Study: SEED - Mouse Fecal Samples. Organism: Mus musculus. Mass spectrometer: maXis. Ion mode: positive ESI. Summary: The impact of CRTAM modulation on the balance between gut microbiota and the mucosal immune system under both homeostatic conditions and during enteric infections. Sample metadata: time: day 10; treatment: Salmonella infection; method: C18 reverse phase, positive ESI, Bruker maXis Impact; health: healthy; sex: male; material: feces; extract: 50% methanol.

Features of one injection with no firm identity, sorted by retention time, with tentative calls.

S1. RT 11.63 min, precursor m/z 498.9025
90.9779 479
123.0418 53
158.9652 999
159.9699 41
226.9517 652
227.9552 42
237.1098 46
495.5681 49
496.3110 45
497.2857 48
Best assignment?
Reads as salt cluster ion (C7H3O10F6Na6+). (p = 0.96)

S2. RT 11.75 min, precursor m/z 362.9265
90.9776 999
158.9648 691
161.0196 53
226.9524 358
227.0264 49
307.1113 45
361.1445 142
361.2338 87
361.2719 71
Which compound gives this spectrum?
Reads as inorganic or metal-containing ion. (p = 0.80)

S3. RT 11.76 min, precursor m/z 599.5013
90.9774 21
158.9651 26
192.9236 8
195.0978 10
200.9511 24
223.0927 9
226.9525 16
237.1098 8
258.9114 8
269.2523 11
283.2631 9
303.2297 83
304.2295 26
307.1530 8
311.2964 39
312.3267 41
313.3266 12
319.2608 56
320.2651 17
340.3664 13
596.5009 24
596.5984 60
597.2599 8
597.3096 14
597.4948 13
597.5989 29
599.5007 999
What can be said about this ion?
Reads as inorganic or metal-containing ion. A better scan would help confirm this. (p = 0.77)
